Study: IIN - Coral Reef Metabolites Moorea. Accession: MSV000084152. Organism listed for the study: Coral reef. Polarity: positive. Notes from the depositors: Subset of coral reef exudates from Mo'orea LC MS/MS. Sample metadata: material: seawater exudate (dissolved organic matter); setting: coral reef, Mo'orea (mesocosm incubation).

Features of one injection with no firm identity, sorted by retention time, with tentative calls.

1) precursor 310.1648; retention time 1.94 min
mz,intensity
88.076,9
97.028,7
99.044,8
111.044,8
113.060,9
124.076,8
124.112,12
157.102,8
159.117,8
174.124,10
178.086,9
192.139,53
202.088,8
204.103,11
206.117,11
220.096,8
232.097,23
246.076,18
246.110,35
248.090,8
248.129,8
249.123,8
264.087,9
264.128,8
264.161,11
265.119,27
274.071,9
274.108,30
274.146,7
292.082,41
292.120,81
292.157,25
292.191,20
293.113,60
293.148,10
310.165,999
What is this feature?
Ion formula probably C16H24NO5+.

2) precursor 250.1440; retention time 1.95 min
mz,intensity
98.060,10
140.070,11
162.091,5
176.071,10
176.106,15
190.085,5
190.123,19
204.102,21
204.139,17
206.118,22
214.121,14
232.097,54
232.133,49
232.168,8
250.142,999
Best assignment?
Mass differences fit H2O to 232.133, CH2O2 to 204.139, C2H6O to 204.102, C2H4O2 to 190.123. By mass alone: 98.060 C5H8NO+. No formula scored well. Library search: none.

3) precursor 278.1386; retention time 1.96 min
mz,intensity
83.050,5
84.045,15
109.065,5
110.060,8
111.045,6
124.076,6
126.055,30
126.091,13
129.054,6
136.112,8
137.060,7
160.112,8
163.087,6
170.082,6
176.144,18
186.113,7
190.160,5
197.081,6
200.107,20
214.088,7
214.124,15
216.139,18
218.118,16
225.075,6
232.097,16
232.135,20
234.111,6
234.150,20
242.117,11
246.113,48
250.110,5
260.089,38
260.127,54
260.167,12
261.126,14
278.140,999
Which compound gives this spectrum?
Mass differences fit H2O to 260.127, CH4O to 246.113, CO2 to 234.150, C2H6O to 232.097. The ion is C15H20NO4+.

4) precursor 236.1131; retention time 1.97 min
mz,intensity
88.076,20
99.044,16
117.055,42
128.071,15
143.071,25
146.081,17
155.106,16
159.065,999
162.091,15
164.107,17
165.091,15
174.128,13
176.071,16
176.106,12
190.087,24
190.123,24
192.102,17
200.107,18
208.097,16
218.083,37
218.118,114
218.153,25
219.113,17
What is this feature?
[M+NH4]+ of C9H14O6, probably triacetin, CC(=O)OCC(COC(C)=O)OC(C)=O.
Possible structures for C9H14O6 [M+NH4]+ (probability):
- triacetin, CC(=O)OCC(COC(C)=O)OC(C)=O (81%)
- 1,1-diacetyloxypropan-2-yl acetate, CC(=O)OC(C)C(OC(C)=O)OC(C)=O (4%)
- something else (15%)

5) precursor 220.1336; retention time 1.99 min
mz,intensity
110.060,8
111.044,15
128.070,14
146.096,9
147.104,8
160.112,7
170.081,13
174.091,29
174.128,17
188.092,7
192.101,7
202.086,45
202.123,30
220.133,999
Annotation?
Mass differences fit H2O to 202.123, CH2O2 to 174.128, C2H6O to 174.091, C2H4O2 to 160.112. C13H18NO2+; most likely C13H17NO2 as [M+H]+. No structure assigned.

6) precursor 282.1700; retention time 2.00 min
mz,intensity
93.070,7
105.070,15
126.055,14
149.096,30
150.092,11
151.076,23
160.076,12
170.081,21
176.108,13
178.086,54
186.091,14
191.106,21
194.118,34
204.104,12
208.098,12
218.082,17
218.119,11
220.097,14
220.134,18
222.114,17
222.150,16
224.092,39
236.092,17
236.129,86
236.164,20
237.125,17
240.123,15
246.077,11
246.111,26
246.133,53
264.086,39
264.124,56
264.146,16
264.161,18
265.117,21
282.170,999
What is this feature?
Mass differences fit CH2O2 to 236.164, C2H6O to 236.129, C2H4O2 to 222.150, C3H9NO2 to 191.106. C15H24NO4+; most likely C15H23NO4 as [M+H]+. No structure assigned.

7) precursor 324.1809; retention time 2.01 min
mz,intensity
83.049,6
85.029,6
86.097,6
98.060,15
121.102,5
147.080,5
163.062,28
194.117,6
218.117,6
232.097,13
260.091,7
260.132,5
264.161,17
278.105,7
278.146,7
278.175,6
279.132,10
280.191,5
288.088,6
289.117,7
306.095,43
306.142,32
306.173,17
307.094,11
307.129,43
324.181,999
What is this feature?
Mass differences fit CO2 to 280.191, CH2O2 to 278.175, C2H4O2 to 264.161, C8H13NO5 to 121.102. Ion formula probably C17H26NO5+. The call may need more than this one scan.

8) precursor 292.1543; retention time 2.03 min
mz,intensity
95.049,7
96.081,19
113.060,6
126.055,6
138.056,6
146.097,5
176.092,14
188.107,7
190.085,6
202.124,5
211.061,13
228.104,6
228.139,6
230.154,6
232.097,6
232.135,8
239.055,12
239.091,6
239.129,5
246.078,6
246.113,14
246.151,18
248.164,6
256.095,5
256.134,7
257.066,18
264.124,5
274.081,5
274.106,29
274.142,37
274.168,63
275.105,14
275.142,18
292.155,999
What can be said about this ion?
Mass differences fit CO2 to 248.164, C2H6O to 246.113, CH2O2 + H2O to 228.139. Ion formula probably C16H22NO4+.

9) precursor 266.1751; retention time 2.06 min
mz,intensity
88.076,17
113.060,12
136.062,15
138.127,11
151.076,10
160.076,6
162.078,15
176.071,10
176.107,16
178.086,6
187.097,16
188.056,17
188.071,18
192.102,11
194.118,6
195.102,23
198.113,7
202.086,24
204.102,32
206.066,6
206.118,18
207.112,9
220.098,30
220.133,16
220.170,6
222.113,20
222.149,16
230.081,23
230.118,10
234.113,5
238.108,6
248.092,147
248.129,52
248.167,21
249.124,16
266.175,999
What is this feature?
Mass differences fit C2H6O to 220.133. Ion formula probably C15H24NO3+.

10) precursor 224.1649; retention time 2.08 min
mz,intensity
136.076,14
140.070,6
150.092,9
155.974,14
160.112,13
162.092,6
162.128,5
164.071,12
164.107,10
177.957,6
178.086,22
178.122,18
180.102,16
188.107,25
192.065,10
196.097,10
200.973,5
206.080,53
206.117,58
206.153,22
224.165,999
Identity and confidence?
Mass differences fit H2O to 206.153, C2H6O to 178.122. Ion formula probably C13H22NO2+.

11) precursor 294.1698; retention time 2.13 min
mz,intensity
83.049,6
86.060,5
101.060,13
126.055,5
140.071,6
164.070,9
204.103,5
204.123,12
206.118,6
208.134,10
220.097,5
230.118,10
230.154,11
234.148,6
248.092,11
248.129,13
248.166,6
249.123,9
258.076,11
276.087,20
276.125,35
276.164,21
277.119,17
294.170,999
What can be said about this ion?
Mass differences fit C2H4O2 to 234.148, CH2O2 + H2O to 230.154. Ion formula probably C16H24NO4+.

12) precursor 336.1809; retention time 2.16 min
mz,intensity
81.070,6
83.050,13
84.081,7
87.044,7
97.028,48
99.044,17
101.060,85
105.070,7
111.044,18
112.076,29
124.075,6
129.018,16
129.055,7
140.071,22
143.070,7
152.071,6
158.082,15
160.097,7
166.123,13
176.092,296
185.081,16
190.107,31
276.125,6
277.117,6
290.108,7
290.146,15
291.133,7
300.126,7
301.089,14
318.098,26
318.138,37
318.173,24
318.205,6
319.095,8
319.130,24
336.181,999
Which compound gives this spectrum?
Ion formula probably C18H26NO5+. The call may need more than this one scan.

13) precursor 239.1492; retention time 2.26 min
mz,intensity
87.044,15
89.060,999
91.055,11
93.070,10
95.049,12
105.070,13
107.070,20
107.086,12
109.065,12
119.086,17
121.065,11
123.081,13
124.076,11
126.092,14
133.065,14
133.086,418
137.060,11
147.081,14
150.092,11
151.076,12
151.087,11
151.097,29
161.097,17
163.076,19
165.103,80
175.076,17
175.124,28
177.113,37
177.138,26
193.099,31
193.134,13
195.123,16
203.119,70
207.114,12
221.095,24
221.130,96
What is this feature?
Tentatively pentaethylene glycol, OCCOCCOCCOCCOCCO (C10H22O6, [M+H]+). This scan alone may not settle the call.
Possible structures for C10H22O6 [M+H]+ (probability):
- pentaethylene glycol, OCCOCCOCCOCCOCCO (50%)
- something else (50%)

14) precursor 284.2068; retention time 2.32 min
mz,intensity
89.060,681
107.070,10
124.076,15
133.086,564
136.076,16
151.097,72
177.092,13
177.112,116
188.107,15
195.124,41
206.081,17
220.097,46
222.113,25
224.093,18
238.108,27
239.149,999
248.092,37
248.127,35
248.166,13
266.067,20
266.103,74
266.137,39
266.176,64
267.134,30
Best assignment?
Mass differences fit C2H7N to 239.149. Tentatively 3,6,9,12,15-Pentaoxaheptadecan-1-ol, CCOCCOCCOCCOCCOCCO (C12H26O6, [M+NH4]+). Likely class: Organooxygen compounds.
Possible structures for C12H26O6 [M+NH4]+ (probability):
- 3,6,9,12,15-Pentaoxaheptadecan-1-ol, CCOCCOCCOCCOCCOCCO (53%)
- something else (47%)

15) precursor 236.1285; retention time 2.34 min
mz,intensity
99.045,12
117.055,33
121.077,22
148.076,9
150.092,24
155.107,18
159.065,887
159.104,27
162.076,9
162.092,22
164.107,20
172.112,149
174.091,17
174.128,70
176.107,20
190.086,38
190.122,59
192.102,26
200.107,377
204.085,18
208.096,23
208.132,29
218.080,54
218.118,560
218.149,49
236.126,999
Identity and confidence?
Mass differences fit H2O to 218.118, 2 H2O to 200.107, CH2O2 + H2O to 172.112. By mass alone: 174.128 C12H16N+, 172.112 C12H14N+. No formula scored well. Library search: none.

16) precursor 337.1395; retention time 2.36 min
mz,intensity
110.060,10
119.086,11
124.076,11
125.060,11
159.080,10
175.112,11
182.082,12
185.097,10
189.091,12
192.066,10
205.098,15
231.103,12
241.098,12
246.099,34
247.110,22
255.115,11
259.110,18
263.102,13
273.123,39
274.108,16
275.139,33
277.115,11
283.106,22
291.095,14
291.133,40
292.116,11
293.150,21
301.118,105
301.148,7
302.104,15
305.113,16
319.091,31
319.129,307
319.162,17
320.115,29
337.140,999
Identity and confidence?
Mass differences fit H2O to 319.129, 2 H2O to 301.118, CH2O2 to 291.133, CH2O2 + H2O to 273.123. C16H21N2O6+; most likely C16H20N2O6 as [M+H]+. No structure assigned.
